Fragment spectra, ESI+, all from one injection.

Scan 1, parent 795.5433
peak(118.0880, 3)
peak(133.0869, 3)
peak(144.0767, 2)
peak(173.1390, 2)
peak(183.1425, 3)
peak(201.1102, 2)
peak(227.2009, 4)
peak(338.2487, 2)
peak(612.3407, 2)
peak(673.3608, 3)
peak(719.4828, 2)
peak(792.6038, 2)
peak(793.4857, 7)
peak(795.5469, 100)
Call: Best ion formula, uncertain: C39H80NaO14+. Another ion of the same compound would help confirm this. RT = 5.8 min

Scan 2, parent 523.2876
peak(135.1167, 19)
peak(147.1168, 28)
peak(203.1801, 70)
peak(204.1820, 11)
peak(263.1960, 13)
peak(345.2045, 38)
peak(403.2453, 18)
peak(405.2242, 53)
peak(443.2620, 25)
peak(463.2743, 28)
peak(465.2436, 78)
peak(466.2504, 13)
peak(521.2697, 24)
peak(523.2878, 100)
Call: Ion C26H44NaO9+, likely [M+Na]+ of C26H44O9; structure open. (p = 0.83). RT = 5.8 min.
Peak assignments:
- 135.1167: C10H15+
- 147.1168: C11H15+
- 203.1801: C15H23+
- 345.2045: C19H30NaO4+ (loss of C7H14O5)
- 403.2453: C22H36NaO5+ (loss of C4H8O4)
- 405.2242: C21H34NaO6+ (loss of C5H10O3)
- 465.2436: C23H38NaO8+ (loss of C3H6O)
- 523.2878: precursor

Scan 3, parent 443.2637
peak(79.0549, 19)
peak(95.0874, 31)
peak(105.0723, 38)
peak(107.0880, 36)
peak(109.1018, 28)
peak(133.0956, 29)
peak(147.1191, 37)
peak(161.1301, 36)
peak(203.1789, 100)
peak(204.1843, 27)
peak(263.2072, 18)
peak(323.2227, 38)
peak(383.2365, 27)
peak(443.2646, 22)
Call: Best ion formula, uncertain: C23H39O8+. Some main peaks are unassigned, so the spectrum may be mixed. RT = 5.8 min

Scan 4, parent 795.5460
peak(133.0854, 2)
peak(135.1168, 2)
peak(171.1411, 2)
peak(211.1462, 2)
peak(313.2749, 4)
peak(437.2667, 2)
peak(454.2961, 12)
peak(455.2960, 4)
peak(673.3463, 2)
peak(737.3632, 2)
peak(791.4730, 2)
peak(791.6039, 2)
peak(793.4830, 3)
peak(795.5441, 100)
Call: Best ion formula, uncertain: C39H80NaO14+. Another ion of the same compound would help confirm this. RT = 5.8 min

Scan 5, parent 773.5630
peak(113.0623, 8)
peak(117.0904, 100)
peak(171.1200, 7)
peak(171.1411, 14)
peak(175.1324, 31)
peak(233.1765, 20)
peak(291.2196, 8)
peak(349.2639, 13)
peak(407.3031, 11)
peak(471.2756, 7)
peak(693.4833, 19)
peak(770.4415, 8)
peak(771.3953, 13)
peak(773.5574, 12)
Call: [M+H]+ of C39H80O14; best candidate, uncertain: CC(O)COC(C)COC(C)COC(C)COC(C)COC(C)COC(C)COC(C)COC(C)COC(C)COC(C)COC(C)COC(C)CO. A better scan would help confirm this. (p = 0.66). RT = 5.8 min.
Peak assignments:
- 117.0904: C6H13O2+
- 175.1324: C9H19O3+
- 233.1765: C12H25O4+
- 407.3031: C21H43O7+
- 693.4833: C36H69O12+ (loss of C3H12O2)
- 773.5574: precursor
Candidates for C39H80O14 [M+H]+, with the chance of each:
- 66% CC(O)COC(C)COC(C)COC(C)COC(C)COC(C)COC(C)COC(C)COC(C)COC(C)COC(C)COC(C)COC(C)CO
- 34% other

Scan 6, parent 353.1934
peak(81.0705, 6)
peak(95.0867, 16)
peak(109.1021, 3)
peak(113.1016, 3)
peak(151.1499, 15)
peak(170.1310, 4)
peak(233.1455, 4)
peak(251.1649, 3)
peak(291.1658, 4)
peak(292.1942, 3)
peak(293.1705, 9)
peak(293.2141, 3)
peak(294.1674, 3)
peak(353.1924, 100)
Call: Ion formula C17H30NaO6+; adduct and structure open. A better scan would help confirm this. RT = 5.8 min

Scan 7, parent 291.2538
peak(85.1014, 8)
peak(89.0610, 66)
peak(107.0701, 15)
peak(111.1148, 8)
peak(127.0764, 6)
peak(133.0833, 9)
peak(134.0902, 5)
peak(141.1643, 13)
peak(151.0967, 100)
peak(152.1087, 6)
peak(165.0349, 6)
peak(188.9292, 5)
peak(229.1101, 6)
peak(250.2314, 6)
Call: Ion C16H35O4+, likely [M+H]+ of C16H34O4; structure open. Class: Organooxygen compounds. A better scan would help confirm this. (p = 0.90). RT = 5.8 min.
Peak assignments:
- 85.1014: C6H13+
- 107.0701: C4H11O3+ (loss of C12H24O)
- 127.0764: C7H11O2+ (loss of C9H24O2)
- 141.1643: C10H21+ (loss of C6H14O4)
- 151.0967: C6H15O4+ (loss of C10H20)
Candidates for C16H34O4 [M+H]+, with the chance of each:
- 44% 2-[2-(2-decoxyethoxy)ethoxy]ethanol, CCCCCCCCCCOCCOCCOCCO
- 13% 2-[2-(2-decan-2-yloxyethoxy)ethoxy]ethanol, CCCCCCCCC(C)OCCOCCOCCO
- 4% 2-[2-(2-decan-3-yloxyethoxy)ethoxy]ethanol, CCCCCCCC(CC)OCCOCCOCCO
- 39% other

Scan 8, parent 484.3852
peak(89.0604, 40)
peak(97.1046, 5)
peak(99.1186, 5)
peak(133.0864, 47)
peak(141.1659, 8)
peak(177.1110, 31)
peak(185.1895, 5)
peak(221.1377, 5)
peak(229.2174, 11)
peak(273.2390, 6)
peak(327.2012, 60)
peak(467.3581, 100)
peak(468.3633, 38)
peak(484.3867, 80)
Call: [M+NH4]+ of C24H50O8; a weak lead is CCCCCCCCCCOCCOCCOCCOCCOCCOCCOCCO or something close to it. Class: Organooxygen compounds. (p = 0.57). RT = 5.9 min.
Peak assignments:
- 89.0604: C4H9O2+
- 185.1895: C12H25O+
- 221.1377: C10H21O5+
- 229.2174: C14H29O2+
- 327.2012: C14H31O8+ (loss of C10H23N)
- 467.3581: C24H51O8+ (loss of NH3)
- 484.3867: precursor
Candidates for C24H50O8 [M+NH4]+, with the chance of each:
- 57% CCCCCCCCCCOCCOCCOCCOCCOCCOCCOCCO
- 6% CC(C)CCCCCCCOCCOCCOCCOCCOCCOCCOCCO
- 37% other

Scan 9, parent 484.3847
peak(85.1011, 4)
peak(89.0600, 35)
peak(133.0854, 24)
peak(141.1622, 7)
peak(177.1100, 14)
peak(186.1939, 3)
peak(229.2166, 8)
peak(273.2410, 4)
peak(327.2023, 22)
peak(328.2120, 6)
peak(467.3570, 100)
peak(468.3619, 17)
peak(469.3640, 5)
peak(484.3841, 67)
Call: [M+NH4]+ of C24H50O8; a weak lead is CCCCCCCCCCOCCOCCOCCOCCOCCOCCOCCO or something close to it. Class: Organooxygen compounds. (p = 0.57). RT = 5.9 min.
Peak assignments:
- 85.1011: C6H13+
- 89.0600: C4H9O2+
- 229.2166: C14H29O2+
- 327.2023: C14H31O8+ (loss of C10H23N)
- 467.3570: C24H51O8+ (loss of NH3)
- 484.3841: precursor
Candidates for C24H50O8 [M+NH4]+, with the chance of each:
- 57% CCCCCCCCCCOCCOCCOCCOCCOCCOCCOCCO
- 6% CC(C)CCCCCCCOCCOCCOCCOCCOCCOCCOCCO
- 37% other

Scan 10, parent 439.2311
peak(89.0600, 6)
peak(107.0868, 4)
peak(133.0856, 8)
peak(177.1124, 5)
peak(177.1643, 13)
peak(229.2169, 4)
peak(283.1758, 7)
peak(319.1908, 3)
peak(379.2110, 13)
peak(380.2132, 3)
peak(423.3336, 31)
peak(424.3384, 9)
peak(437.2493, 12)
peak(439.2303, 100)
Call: Ion C21H36NaO8+, likely [M+Na]+ of C21H36O8; structure open. RT = 5.9 min

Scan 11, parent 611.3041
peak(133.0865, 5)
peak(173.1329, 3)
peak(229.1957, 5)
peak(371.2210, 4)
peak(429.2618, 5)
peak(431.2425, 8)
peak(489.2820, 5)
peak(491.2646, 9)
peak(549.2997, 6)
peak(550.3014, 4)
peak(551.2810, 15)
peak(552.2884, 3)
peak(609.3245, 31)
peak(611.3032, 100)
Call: Best ion formula, uncertain: C29H48NaO12+. A better scan would help confirm this. (p = 0.86). RT = 5.9 min.
Peak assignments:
- 173.1329: C13H17+
- 229.1957: C17H25+
- 371.2210: C21H32NaO4+
- 431.2425: C23H36NaO6+ (loss of C6H12O6)
- 489.2820: C26H42NaO7+ (loss of C3H6O5)
- 550.3014: C26H46O12+•
- 551.2810: C27H44NaO10+ (loss of C2H4O2)
- 552.2884: C27H45NaO10+•
- 611.3032: precursor

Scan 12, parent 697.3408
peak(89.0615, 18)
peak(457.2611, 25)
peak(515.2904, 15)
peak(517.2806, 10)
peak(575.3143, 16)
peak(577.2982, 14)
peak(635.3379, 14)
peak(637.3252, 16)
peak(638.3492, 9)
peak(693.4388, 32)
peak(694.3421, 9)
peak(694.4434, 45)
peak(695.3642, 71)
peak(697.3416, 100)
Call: Best ion formula, uncertain: C33H54NaO14+. A better scan would help confirm this. RT = 5.9 min

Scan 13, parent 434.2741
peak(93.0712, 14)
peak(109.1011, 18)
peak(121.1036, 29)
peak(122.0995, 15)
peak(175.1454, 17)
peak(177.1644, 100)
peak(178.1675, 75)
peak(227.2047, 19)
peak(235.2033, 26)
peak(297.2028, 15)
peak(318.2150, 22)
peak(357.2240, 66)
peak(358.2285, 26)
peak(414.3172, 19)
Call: Best ion formula, uncertain: C21H40NO8+. RT = 5.9 min

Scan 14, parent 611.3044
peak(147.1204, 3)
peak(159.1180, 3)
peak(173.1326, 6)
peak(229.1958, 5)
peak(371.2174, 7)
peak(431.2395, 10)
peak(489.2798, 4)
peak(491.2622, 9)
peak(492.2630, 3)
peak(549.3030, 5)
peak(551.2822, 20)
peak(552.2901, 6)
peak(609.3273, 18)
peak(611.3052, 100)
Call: Best ion formula, uncertain: C29H48NaO12+. A better scan would help confirm this. (p = 0.86). RT = 5.9 min.
Peak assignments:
- 159.1180: C12H15+
- 173.1326: C13H17+
- 229.1958: C17H25+
- 431.2395: C23H36NaO6+ (loss of C6H12O6)
- 549.3030: C28H46NaO9+ (loss of CH2O3)
- 551.2822: C27H44NaO10+ (loss of C2H4O2)
- 552.2901: C27H45NaO10+•
- 611.3052: precursor

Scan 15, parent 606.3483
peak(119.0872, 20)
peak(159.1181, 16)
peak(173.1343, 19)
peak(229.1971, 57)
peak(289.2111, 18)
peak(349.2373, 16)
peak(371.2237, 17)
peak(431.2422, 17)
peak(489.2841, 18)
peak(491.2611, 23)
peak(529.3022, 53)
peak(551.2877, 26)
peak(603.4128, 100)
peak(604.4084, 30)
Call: Best ion formula, uncertain: C29H52NO12+. A better scan would help confirm this. RT = 5.9 min

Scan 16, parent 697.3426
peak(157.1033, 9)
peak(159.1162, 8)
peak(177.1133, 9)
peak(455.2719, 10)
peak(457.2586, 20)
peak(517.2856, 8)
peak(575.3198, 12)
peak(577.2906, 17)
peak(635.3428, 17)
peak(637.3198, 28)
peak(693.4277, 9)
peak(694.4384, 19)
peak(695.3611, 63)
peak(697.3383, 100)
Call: Best ion formula, uncertain: C33H54NaO14+. A better scan would help confirm this. RT = 5.9 min

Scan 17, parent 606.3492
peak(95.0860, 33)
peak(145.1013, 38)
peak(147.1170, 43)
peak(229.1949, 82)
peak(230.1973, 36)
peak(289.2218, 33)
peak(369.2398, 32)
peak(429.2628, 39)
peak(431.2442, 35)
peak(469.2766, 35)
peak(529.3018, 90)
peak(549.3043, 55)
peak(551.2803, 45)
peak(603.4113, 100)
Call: Best ion formula, uncertain: C29H52NO12+. A better scan would help confirm this. RT = 5.9 min

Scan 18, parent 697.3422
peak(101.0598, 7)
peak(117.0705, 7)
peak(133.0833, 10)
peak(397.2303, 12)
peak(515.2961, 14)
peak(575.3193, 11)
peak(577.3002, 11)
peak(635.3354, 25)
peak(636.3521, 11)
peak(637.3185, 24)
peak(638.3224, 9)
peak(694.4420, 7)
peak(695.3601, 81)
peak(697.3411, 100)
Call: Best ion formula, uncertain: C33H54NaO14+. A better scan would help confirm this. RT = 6.0 min

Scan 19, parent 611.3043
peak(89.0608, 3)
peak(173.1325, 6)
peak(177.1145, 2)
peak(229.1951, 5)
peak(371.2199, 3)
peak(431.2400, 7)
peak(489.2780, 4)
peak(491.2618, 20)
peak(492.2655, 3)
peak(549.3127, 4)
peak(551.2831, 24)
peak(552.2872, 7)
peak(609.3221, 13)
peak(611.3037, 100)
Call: Best ion formula, uncertain: C29H48NaO12+. A better scan would help confirm this. (p = 0.82). RT = 6.0 min.
Peak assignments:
- 89.0608: C4H9O2+
- 173.1325: C13H17+
- 229.1951: C17H25+
- 371.2199: C21H32NaO4+
- 431.2400: C23H36NaO6+ (loss of C6H12O6)
- 551.2831: C27H44NaO10+ (loss of C2H4O2)
- 611.3037: precursor

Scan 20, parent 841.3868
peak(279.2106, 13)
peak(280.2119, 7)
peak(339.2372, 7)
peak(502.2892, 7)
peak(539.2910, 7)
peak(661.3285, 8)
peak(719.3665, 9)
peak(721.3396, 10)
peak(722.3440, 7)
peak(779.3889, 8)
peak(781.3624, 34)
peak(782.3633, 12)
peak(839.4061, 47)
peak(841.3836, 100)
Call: Best ion formula, uncertain: C39H62NaO18+. Another ion of the same compound would help confirm this. (p = 0.56). RT = 6.0 min.
Peak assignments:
- 279.2106: C21H27+
- 339.2372: C16H35O7+
- 502.2892: C27H43NaO7+•
- 781.3624: C37H58NaO16+ (loss of C2H4O2)
- 841.3836: precursor

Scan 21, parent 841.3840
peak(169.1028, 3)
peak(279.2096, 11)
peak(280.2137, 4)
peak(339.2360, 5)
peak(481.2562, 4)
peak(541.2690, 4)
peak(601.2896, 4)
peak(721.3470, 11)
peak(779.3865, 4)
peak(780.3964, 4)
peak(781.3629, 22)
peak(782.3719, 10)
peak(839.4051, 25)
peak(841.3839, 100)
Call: Best ion formula, uncertain: C39H62NaO18+. Another ion of the same compound would help confirm this. (p = 0.78). RT = 6.0 min.
Peak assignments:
- 481.2562: C27H38NaO6+
- 601.2896: C29H45O13+
- 721.3470: C37H53O14+ (loss of C2H9NaO4)
- 779.3865: C38H60NaO15+ (loss of CH2O3)
- 781.3629: C37H58NaO16+ (loss of C2H4O2)
- 841.3839: precursor

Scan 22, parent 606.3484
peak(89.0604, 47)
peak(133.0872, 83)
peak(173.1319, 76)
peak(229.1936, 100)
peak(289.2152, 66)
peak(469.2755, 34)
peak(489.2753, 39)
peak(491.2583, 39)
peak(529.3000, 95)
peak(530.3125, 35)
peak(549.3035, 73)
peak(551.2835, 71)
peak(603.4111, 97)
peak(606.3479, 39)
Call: Best ion formula, uncertain: C29H52NO12+. A better scan would help confirm this. RT = 6.0 min

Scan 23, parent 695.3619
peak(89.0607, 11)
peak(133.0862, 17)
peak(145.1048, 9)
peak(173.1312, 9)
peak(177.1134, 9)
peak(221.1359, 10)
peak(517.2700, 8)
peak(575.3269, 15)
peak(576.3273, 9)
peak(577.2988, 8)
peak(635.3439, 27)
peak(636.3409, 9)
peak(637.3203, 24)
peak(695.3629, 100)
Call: Ion formula C36H55O13+; adduct and structure open. A better scan would help confirm this. (p = 0.93). RT = 6.0 min.
Peak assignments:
- 89.0607: C4H9O2+
- 177.1134: C8H17O4+
- 576.3273: C32H48O9+•
- 577.2988: C31H45O10+ (loss of C5H10O3)
- 635.3439: C34H51O11+ (loss of C2H4O2)
- 637.3203: C33H49O12+ (loss of C3H6O)

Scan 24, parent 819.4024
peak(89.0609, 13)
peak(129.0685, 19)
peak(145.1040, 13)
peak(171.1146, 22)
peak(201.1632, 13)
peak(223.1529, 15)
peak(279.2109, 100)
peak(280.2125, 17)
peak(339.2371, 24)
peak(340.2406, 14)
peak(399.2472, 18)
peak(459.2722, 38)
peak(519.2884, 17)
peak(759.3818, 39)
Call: Best ion formula, uncertain: C39H63O18+. A better scan would help confirm this. (p = 0.76). RT = 6.0 min.
Peak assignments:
- 201.1632: C15H21+
- 223.1529: C10H23O5+
- 279.2109: C21H27+
- 339.2371: C16H35O7+
- 340.2406: C23H32O2+•
- 459.2722: C27H39O6+
- 759.3818: C37H59O16+ (loss of C2H4O2)

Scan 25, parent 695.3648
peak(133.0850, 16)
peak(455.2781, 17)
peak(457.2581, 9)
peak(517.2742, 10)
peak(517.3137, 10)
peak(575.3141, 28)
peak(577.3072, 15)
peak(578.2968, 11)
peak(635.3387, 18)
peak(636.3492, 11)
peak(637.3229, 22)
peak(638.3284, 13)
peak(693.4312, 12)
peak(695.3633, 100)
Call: Ion formula C36H55O13+; adduct and structure open. A better scan would help confirm this. RT = 6.0 min

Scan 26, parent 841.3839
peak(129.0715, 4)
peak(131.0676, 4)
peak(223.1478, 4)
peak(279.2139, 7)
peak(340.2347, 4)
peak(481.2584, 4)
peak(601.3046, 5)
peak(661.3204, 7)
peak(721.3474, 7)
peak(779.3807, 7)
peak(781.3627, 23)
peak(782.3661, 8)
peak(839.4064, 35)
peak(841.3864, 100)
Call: Best ion formula, uncertain: C39H62NaO18+. Another ion of the same compound would help confirm this. (p = 0.76). RT = 6.0 min.
Peak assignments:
- 223.1478: C17H19+
- 481.2584: C27H38NaO6+
- 661.3204: C33H50NaO12+ (loss of C6H12O6)
- 721.3474: C37H53O14+ (loss of C2H9NaO4)
- 779.3807: C38H60NaO15+ (loss of CH2O3)
- 781.3627: C37H58NaO16+ (loss of C2H4O2)
- 841.3864: precursor

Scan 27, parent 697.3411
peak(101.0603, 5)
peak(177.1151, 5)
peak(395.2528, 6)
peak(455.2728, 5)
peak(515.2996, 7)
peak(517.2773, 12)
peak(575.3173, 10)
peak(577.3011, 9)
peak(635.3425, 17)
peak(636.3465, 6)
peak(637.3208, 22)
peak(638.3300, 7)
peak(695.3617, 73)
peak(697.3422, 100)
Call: Best ion formula, uncertain: C33H54NaO14+. A better scan would help confirm this. (p = 0.76). RT = 6.0 min.
Peak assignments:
- 101.0603: C5H9O2+
- 517.2773: C27H42NaO8+ (loss of C6H12O6)
- 575.3173: C30H48NaO9+ (loss of C3H6O5)
- 635.3425: C32H52NaO11+ (loss of CH2O3)
- 637.3208: C31H50NaO12+ (loss of C2H4O2)
- 697.3422: precursor

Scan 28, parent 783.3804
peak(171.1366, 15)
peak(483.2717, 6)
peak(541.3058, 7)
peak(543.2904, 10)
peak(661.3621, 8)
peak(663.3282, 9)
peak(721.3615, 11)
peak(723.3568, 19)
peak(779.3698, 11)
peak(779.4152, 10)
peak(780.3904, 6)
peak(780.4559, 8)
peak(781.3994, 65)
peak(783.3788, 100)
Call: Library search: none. No formula scored well. RT = 6.0 min

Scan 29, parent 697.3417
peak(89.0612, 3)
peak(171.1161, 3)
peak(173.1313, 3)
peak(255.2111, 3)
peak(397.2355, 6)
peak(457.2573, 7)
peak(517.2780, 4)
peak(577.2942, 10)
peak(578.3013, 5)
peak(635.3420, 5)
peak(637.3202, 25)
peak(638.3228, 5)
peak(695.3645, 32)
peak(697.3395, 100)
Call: Best ion formula, uncertain: C33H54NaO14+. A better scan would help confirm this. RT = 6.0 min

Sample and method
Sample origin: Homo sapiens
Instrument: maXis impact HD
This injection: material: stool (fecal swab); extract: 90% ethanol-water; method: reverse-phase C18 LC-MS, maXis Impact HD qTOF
Title: American Gut Phase 1 - Metabolomics
